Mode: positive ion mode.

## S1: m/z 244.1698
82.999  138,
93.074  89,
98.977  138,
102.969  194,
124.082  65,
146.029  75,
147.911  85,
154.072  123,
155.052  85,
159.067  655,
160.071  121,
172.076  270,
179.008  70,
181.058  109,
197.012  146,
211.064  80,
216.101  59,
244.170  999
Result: C16H22NO+; most likely C16H21NO as [M+H]+. No structure assigned. Retention time: 5.3 min.

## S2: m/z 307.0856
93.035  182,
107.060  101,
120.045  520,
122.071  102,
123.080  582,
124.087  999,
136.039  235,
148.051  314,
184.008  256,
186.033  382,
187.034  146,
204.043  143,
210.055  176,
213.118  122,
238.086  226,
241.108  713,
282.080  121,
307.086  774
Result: [M+H]+ of C13H14N4O3S; best candidate, uncertain: Cc1cc(C)nc(NS(=O)(=O)c2ccc(NC=O)cc2)n1. (p = 0.67). Retention time: 2.5 min.
Assigned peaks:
107.060 = C6H7N2+
120.045 = C7H6NO+
122.071 = C6H8N3+
124.087 = C6H10N3+
136.039 = C7H6NO2+
148.051 = C7H6N3O+
184.008 = C7H6NO3S+
186.033 = C6H8N3O2S+
238.086 = C13H10N4O+•
241.108 = C13H13N4O+ (H2O2S lost)
282.080 = C11H14N4O3S+•
307.086 = precursor
Possible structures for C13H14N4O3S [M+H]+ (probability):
67% Cc1cc(C)nc(NS(=O)(=O)c2ccc(NC=O)cc2)n1
33% not listed

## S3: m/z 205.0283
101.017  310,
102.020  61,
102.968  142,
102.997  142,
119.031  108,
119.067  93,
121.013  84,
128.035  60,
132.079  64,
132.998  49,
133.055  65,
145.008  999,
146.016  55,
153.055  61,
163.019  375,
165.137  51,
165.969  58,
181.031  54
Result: Mass differences fit C2H2O to 163.019, C2H4O2 to 145.008. Formula: undetermined. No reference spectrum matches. Retention time: 1.9 min.

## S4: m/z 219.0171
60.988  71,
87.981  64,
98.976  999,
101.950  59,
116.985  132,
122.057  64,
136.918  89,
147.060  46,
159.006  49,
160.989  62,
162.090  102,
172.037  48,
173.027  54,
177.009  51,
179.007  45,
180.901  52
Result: Reads as inorganic or metal-containing ion. A better scan would help confirm this. (p = 0.74). Retention time: 3.5 min.

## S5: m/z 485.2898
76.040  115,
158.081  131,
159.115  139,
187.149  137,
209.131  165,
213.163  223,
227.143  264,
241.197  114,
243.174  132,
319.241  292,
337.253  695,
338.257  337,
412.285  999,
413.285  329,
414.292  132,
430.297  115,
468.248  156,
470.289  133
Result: Formula: undetermined. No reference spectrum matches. Retention time: 4.7 min.

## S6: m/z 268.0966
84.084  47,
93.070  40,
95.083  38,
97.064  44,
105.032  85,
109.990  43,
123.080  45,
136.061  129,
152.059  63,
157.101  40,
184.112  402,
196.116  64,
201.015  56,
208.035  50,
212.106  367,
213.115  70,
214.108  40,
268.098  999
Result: Best ion formula, uncertain: C16H14NO3+. Retention time: 5.0 min.

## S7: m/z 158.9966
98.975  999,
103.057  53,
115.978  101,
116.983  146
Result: Reads as inorganic or metal-containing ion. (p = 0.65). Retention time: 3.6 min.

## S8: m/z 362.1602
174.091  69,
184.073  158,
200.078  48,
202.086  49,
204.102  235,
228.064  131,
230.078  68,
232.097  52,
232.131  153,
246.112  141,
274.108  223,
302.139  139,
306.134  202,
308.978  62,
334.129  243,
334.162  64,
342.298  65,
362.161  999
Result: Mass differences fit C2H4 to 334.129, C2H4O2 to 302.139. Candidate ion formulas, none certain: C19H24NO6+, score 0.75. Under C19H24NO6+: fragment formulas: 334.129 C17H20NO6+, 306.134 C16H20NO5+, 302.139 C17H20NO4+, 274.108 C15H16NO4+, 246.112 C14H16NO3+, 232.097 C13H14NO3+, 204.102 C12H14NO2+, 202.086 C12H12NO2+, 174.091 C11H12NO+. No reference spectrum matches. Retention time: 5.5 min.

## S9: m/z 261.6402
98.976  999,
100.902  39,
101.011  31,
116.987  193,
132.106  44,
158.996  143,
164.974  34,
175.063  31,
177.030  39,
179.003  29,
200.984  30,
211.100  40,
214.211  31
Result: Reads as inorganic or metal-containing ion. (p = 0.80). Retention time: 4.7 min.

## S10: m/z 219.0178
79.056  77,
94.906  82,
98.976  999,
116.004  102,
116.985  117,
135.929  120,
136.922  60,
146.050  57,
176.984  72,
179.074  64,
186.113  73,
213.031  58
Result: Reads as inorganic or metal-containing ion. (p = 0.80). Retention time: 4.6 min.

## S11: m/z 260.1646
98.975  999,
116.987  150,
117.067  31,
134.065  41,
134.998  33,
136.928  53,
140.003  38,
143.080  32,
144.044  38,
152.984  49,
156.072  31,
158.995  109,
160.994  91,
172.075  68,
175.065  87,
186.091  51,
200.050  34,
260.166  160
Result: Probably not a sample metabolite as such: calcium adduct ion, CaC10H26N3O2+. (p = 0.60). Retention time: 5.3 min.

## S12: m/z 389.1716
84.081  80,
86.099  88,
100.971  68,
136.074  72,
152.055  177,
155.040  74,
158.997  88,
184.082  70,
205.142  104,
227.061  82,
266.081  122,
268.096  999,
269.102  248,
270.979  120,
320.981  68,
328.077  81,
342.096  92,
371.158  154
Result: Formula: undetermined. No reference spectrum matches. Retention time: 3.3 min.

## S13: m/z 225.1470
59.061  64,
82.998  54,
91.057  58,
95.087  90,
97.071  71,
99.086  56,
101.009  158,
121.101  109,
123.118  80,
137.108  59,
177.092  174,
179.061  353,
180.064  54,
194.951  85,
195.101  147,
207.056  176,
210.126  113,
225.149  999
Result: Best ion formula, uncertain: C13H21O3+. A better scan would help confirm this. Retention time: 4.9 min.

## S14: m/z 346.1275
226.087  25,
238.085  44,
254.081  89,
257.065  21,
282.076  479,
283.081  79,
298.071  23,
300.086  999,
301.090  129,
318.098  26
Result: C18H20NO6+; most likely C18H19NO6 as [M+H]+. No structure assigned. (p = 0.86). Retention time: 3.8 min.
Assigned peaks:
254.081 = C15H12NO3+ (C3H8O3 lost)
282.076 = C16H12NO4+ (C2H8O2 lost)
300.086 = C16H14NO5+ (C2H6O lost)

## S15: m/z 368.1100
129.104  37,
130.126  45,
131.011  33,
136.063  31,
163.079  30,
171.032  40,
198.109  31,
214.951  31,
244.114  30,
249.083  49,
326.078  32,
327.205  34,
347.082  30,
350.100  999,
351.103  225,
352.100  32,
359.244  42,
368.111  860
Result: Best ion formula, uncertain: C18H19NNaO6+. Another ion of the same compound would help confirm this. (p = 0.72). Retention time: 3.7 min.
Assigned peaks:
350.100 = C18H17NNaO5+ (H2O lost)
368.111 = precursor

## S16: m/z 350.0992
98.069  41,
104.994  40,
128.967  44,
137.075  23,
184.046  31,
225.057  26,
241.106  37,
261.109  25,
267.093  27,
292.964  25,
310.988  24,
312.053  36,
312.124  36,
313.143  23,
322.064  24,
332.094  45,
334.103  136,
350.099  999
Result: Best ion formula, uncertain: C18H17NNaO5+. A better scan would help confirm this. Retention time: 4.5 min.

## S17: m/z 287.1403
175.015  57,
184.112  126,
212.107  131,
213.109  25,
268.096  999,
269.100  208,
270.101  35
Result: Candidate ion formulas, none certain: C16H19N2O3+, score 0.11. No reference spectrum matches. Retention time: 5.0 min.

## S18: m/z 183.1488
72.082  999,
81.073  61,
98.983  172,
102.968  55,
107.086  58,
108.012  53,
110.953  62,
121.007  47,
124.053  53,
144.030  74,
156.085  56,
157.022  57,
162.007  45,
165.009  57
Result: C10H19N2O+; most likely C10H18N2O as [M+H]+. No structure assigned. A better scan would help confirm this. (p = 0.89). Retention time: 3.4 min.
Assigned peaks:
72.082 = C4H10N+
107.086 = C8H11+ (C2H8N2O lost)

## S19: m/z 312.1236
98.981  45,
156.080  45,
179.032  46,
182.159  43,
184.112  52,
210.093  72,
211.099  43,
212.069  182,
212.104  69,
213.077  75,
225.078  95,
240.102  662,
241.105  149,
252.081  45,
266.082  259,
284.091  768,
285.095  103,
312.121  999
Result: Mass differences fit C2H6O to 266.082. Candidate ion formulas, none certain: C18H18NO4+, score 0.85. Under C18H18NO4+: peaks explained: 284.091 C16H14NO4+, 266.082 C16H12NO3+, 240.102 C15H14NO2+, 184.112 C13H14N+, 156.080 C11H10N+. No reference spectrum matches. Retention time: 4.4 min.

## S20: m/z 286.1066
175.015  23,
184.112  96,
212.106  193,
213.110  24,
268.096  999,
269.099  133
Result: Likely Coumarin 343, O=C(O)c1cc2cc3c4c(c2oc1=O)CCCN4CCC3 (C16H15NO4, [M+H]+). (p = 0.82). Retention time: 5.1 min.
Assigned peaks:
184.112 = C13H14N+
212.106 = C14H14NO+ (C2H2O3 lost)
268.096 = C16H14NO3+ (H2O lost)
Possible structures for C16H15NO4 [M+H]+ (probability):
82% Coumarin 343, O=C(O)c1cc2cc3c4c(c2oc1=O)CCCN4CCC3
18% not listed

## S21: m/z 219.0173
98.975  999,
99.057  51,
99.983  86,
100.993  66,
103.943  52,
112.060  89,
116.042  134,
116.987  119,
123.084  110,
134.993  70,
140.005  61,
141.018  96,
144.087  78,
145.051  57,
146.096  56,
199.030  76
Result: Reads as inorganic or metal-containing ion. (p = 0.80). Retention time: 2.4 min.

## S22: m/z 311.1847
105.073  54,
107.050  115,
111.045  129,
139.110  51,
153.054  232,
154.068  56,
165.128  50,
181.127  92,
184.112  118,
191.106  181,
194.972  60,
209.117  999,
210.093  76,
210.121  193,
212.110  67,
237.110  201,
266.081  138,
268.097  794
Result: Best ion formula, uncertain: C17H27O5+. A better scan would help confirm this. Retention time: 5.5 min.

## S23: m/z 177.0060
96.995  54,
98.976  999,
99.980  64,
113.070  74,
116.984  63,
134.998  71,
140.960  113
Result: Reads as inorganic or metal-containing ion. (p = 0.80). Retention time: 1.6 min.

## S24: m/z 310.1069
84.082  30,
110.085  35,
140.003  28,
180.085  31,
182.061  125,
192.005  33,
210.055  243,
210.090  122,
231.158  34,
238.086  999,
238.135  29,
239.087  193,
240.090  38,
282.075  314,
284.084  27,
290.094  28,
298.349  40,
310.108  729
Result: Best ion formula, uncertain: C18H16NO4+. (p = 0.58). Retention time: 2.4 min.
Assigned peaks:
182.061 = C12H8NO+
210.055 = C13H8NO2+
238.086 = C15H12NO2+ (C3H4O2 lost)
282.075 = C16H12NO4+ (C2H4 lost)
310.108 = precursor

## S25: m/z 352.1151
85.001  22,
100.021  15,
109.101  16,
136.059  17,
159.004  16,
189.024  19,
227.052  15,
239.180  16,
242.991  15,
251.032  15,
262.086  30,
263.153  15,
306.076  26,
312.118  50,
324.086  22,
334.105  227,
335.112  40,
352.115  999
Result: Best ion formula, uncertain: C18H19NNaO5+. (p = 0.54). Retention time: 4.4 min.
Assigned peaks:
109.101 = C8H13+
251.032 = C13H8NaO4+
324.086 = C16H15NNaO5+ (C2H4 lost)
334.105 = C18H17NNaO4+ (H2O lost)
335.112 = C18H18NNaO4+•
352.115 = precursor

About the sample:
Mass spectrometer: impact
Sample: time: 72 h; setting: static 24-well plate, 37 C; run type: medium control; medium: Soothill artificial sputum medium
Data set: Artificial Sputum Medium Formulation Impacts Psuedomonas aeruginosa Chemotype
Tags: artificial sputum medium, ASM, Biofilm
